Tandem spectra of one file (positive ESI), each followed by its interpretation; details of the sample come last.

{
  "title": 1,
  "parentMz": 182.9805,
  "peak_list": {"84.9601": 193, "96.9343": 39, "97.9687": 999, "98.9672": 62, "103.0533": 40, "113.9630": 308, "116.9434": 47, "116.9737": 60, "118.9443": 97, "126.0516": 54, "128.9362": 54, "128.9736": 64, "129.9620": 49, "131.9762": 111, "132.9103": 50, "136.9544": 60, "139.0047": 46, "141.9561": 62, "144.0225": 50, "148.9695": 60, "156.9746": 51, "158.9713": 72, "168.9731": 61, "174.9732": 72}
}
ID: Likely inorganic or metal-containing ion. RT 1.3 min.

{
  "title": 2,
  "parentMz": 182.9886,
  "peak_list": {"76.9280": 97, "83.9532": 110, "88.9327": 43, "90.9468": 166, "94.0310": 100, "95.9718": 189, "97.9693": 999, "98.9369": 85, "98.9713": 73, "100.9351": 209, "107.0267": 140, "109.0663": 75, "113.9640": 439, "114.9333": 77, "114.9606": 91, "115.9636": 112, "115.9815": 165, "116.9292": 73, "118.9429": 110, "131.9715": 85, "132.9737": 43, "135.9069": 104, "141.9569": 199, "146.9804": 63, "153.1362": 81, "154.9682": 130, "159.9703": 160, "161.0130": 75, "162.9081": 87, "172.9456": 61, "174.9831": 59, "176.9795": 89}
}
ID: Likely inorganic or metal-containing ion. RT 2.0 min.

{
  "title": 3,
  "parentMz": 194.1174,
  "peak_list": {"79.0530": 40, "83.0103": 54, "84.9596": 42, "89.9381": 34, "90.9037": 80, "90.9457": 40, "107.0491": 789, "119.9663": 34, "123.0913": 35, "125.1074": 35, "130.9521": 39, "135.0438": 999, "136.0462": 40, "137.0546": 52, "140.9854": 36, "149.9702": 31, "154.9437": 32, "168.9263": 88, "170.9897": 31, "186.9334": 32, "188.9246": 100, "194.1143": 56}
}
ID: Composition C11H16NO2+; not identified further. A better scan would help confirm this. RT 2.2 min.
Annotated peaks: 107.0491 C7H7O+ (C4H9NO lost); 135.0438 C8H7O2+ (C3H9N lost)
Chance of each structure: 13% (4-carboxyphenyl)methyl-trimethylazanium, C[N+](C)(C)Cc1ccc(C(=O)O)cc1 as [M]+; 3% 2-phenyl-2-(trimethylazaniumyl)acetate, C[N+](C)(C)C(C(=O)[O-])c1ccccc1 as [M+H]+; 3% C[N+](C)(C)CC(=O)c1ccc(O)cc1 as [M]+ (in silico); 81% not listed

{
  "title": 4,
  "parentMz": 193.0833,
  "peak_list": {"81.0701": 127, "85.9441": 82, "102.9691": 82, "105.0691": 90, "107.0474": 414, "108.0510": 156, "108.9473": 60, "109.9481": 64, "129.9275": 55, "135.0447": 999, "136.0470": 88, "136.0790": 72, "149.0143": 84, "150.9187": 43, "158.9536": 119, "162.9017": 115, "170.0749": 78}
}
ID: Tentative composition C9H14NaO3+. A better scan would help confirm this. RT 2.5 min.

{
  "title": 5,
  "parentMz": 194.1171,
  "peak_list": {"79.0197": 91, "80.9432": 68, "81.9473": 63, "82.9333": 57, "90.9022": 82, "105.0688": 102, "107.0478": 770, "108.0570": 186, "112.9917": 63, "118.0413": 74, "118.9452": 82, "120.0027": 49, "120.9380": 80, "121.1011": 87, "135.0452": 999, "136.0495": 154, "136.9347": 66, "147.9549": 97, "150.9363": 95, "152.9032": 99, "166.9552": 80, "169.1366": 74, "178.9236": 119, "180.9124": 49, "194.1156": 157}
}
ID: Composition C11H16NO2+; not identified further. A better scan would help confirm this. RT 2.2 min.

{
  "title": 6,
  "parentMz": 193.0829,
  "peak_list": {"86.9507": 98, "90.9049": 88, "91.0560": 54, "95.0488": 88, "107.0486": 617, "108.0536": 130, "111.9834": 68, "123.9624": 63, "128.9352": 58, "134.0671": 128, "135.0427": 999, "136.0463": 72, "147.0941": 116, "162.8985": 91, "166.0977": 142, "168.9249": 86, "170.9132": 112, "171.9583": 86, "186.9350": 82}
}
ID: Tentative composition C9H14NaO3+. A better scan would help confirm this. RT 2.5 min.

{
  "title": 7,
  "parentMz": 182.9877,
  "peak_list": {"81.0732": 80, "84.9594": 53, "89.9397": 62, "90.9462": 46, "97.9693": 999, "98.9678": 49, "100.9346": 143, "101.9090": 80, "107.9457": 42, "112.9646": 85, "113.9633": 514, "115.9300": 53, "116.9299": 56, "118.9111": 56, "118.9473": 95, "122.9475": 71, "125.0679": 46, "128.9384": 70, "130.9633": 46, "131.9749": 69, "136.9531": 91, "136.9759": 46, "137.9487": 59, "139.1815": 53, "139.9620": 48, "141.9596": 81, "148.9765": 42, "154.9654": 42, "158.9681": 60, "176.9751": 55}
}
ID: Likely inorganic or metal-containing ion. RT 1.9 min.

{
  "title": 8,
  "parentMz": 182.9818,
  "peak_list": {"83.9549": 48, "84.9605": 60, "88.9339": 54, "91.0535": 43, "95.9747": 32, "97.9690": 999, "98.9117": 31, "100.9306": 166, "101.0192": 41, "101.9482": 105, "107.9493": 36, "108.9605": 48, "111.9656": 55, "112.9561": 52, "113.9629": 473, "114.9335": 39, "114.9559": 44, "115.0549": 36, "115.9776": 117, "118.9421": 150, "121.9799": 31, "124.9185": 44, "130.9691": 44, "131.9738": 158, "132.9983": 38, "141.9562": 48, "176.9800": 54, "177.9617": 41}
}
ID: Likely inorganic or metal-containing ion. A better scan would help confirm this. RT 1.4 min.

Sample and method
MS platform: maXis
Run type: blank
Method: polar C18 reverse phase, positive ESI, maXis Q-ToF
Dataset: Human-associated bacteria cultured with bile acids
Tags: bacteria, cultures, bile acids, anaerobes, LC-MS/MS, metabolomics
